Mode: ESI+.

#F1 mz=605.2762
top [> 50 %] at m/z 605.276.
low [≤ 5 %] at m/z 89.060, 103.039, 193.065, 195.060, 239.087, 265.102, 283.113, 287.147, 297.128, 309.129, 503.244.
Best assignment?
Small ions: 103.039 C4H7O3+, 89.060 C4H9O2+. Commonly read as 89.060 (polyethylene glycol unit), though other structures fit. No confident formula. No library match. Energy setting: 40.

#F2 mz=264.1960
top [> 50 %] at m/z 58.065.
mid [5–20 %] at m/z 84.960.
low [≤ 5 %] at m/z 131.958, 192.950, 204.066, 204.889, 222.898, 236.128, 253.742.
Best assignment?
[M+H]+ of C16H25NO2; a weak lead is Tramadol, COc1cccc(C2(O)CCCCC2CN(C)C)c1 or something close to it. Energy setting: 30.
Peaks: 58.065: C3H8N+
Chance of each structure for C16H25NO2 [M+H]+: Tramadol, COc1cccc(C2(O)CCCCC2CN(C)C)c1, p=0.36 | Desvenlafaxine, CN(C)CC(c1ccc(O)cc1)C1(O)CCCCC1, p=0.10 | CC1CCCC(CN(C)C)C1(O)c1cccc(O)c1, p=0.07 | 3-[2-[(dimethylamino)methyl]-1-methoxycyclohexyl]phenol, COC1(c2cccc(O)c2)CCCCC1CN(C)C, p=0.03 | CC1CCC(CN(C)C)C(O)(c2cccc(O)c2)C1, p=0.03 | none of these, p=0.41

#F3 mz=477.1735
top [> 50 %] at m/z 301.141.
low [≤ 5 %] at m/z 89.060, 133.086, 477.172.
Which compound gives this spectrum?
C22H30NaO10+; most likely C22H30O10 as [M+Na]+. No structure assigned. Energy setting: 20.
Peaks: 477.172: precursor | 301.141: C16H22NaO4+ loss of C6H8O6

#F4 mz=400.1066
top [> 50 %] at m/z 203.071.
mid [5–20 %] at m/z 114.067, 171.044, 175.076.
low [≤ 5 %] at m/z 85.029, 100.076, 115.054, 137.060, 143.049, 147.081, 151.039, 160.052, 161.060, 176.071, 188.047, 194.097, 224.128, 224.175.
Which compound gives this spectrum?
Tentative formulas, best first: C17H22NO8S+ (91% of fragment height); C20H19ClN3O4+ (97% of fragment height). Under C17H22NO8S+: main product ions: 224.128 C12H18NO3+, 203.071 C12H11O3+, 175.076 C11H11O2+, 171.044 C11H7O2+, 143.049 C10H7O+. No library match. Energy setting: 40.

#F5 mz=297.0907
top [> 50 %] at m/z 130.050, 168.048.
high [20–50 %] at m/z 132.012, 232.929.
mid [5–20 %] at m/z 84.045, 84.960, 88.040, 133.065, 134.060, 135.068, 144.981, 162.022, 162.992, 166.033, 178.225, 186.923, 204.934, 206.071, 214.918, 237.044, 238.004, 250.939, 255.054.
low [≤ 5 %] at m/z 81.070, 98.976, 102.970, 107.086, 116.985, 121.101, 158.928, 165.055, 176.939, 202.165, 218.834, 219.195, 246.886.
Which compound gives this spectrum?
Best ion formula, uncertain: C13H17N2O4S+. Energy setting: 30.
Peaks: 168.048: C8H10NOS+ loss of C5H7NO3 | 166.033: C8H8NOS+ loss of C5H9NO3 | 162.022: C5H8NO3S+ loss of C8H9NO | 135.068: C8H9NO+• | 134.060: C8H8NO+ loss of C5H9NO3S | 133.065: C9H9O+ loss of C4H8N2O3S | 132.012: C4H6NO2S+ loss of C9H11NO2 | 130.050: C5H8NO3+ loss of C8H9NOS | 107.086: C8H11+ loss of C5H6N2O4S | 88.040: C3H6NO2+ | 84.045: C4H6NO+

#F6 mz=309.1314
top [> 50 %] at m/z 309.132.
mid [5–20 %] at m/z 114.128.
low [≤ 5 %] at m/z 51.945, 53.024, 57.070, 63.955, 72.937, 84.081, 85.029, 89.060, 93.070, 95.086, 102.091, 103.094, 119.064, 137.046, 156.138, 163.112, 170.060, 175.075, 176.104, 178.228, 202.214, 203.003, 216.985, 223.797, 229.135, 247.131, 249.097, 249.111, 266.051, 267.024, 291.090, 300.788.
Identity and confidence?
Losses from the precursor: C2H4O2 to 249.111. Small ions: 163.112 C11H15O+, 156.138 C9H18NO+, 137.046 C5H5N4O+, 114.128 C7H16N+, 102.091 C5H12NO+, 95.086 C7H11+, 93.070 C7H9+, 89.060 C4H9O2+, 85.029 C4H5O2+, 84.081 C5H10N+, 57.070 C4H9+. Commonly read as 89.060 (polyethylene glycol unit), 84.081 (lysine or pipecolate immonium), though other structures fit. Tentative formulas, best first: C12H17N6O4+ (61% of fragment height). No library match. Energy setting: 30.

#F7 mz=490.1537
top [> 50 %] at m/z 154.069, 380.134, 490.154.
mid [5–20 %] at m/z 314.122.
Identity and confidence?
C24H28NO8S+; most likely C24H27NO8S as [M+H]+. No structure assigned. Likely class: Organooxygen compounds. Energy setting: 10.
Peaks: 490.154: precursor | 380.134: C18H22NO8+ loss of C6H6S | 314.122: C18H20NO2S+ loss of C6H8O6 | 154.069: C8H12NS+
Chance of each structure for C24H27NO8S [M+H]+: 4-Hydroxy duloxetine glucuronide, CNCCC(Oc1ccc(OC2OC(C(=O)O)C(O)C(O)C2O)c2ccccc12)c1cccs1, p=0.26 | CNCCC(Oc1cccc2c(OC3OC(C(=O)O)C(O)C(O)C3O)cccc12)c1cccs1, p=0.19 | CNCCC(Oc1cccc2cc(OC3OC(C(=O)O)C(O)C(O)C3O)ccc12)c1cccs1, p=0.11 | none of these, p=0.44

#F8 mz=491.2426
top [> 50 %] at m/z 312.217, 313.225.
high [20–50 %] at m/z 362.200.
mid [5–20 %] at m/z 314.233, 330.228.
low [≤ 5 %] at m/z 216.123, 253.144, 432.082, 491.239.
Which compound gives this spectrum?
Losses from the precursor: C5H7NO3 to 362.200. Tentative formulas, best first: C22H39N2O8S+ (95% of fragment height). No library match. Energy setting: 20.

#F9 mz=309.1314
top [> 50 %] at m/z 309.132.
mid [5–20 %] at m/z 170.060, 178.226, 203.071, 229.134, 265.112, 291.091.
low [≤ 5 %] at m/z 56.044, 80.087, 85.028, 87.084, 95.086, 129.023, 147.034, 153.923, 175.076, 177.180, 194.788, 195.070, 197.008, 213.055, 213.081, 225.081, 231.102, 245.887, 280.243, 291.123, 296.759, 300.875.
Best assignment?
Small ions: 95.086 C7H11+, 85.028 C4H5O2+. No confident formula. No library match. Energy setting: 30.

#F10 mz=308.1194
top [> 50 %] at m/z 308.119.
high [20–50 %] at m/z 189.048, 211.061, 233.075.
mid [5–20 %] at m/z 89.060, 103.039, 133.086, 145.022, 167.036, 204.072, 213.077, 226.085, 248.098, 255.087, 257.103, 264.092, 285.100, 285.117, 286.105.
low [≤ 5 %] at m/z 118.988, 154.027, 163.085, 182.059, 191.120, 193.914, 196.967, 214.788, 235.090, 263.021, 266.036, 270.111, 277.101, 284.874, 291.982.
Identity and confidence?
Losses from the precursor: C2H4O2 to 248.098. Small ions: 103.039 C4H7O3+, 89.060 C4H9O2+. Commonly read as 89.060 (polyethylene glycol unit), though other structures fit. No confident formula. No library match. Energy setting: 10.

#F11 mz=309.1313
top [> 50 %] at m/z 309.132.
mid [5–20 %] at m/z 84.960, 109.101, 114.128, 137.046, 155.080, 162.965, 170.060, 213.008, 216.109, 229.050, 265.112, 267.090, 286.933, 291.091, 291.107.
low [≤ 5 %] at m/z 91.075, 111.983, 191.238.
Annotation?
Small ions: 137.046 C5H5N4O+, 114.128 C7H16N+, 109.101 C8H13+, 91.075 C4H11O2+. No confident formula. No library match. Energy setting: 30.

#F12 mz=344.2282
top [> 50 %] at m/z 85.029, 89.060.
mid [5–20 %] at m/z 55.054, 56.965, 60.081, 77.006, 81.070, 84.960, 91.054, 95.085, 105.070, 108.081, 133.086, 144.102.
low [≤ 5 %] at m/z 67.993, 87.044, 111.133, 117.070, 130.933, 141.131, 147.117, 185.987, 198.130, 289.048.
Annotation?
Tentatively heptaethylene glycol, OCCOCCOCCOCCOCCOCCOCCO (C14H30O8, [M+NH4]+). Likely class: Organooxygen compounds. Energy setting: 50.
Peaks: 147.117: C11H15+ loss of C3H19NO8 | 133.086: C6H13O3+ | 105.070: C8H9+ | 95.085: C7H11+ | 91.054: C7H7+ | 89.060: C4H9O2+ | 87.044: C4H7O2+ | 85.029: C4H5O2+ | 81.070: C6H9+ | 55.054: C4H7+
Chance of each structure for C14H30O8 [M+NH4]+: heptaethylene glycol, OCCOCCOCCOCCOCCOCCOCCO, p=0.61 | none of these, p=0.39

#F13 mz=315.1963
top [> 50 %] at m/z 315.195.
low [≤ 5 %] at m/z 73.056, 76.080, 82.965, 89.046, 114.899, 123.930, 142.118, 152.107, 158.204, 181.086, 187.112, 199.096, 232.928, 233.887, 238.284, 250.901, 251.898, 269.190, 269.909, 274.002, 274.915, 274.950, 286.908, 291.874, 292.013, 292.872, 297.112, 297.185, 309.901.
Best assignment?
Best ion formula, uncertain: C20H27O3+. Possibly formed in the source. Energy setting: 10.

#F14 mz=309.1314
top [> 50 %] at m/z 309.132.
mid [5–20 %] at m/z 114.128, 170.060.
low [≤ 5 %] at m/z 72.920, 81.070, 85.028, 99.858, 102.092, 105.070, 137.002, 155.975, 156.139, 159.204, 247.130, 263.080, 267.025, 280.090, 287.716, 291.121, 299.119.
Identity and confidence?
Losses from the precursor: H2O to 291.121. Small ions: 156.139 C9H18NO+, 114.128 C7H16N+, 105.070 C8H9+, 102.092 C5H12NO+, 85.028 C4H5O2+, 81.070 C6H9+. No confident formula. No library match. Energy setting: 30.

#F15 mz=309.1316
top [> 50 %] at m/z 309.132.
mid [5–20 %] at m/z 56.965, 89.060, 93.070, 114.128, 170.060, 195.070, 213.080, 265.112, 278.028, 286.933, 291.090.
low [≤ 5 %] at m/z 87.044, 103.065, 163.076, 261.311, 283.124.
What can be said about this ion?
Small ions: 114.128 C7H16N+, 93.070 C7H9+, 89.060 C4H9O2+, 87.044 C4H7O2+. Commonly read as 89.060 (polyethylene glycol unit), though other structures fit. No confident formula. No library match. Energy setting: 30.

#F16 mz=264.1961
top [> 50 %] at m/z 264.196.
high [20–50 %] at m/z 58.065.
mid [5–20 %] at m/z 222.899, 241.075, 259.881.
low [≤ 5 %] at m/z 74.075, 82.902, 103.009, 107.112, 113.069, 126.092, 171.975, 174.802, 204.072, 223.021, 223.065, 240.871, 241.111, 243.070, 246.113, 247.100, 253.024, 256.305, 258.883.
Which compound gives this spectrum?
C16H26NO2+; most likely C16H25NO2 as [M+H]+. No structure assigned. Energy setting: 10.

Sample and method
Species named by the depositors: Homo sapiens
Dataset: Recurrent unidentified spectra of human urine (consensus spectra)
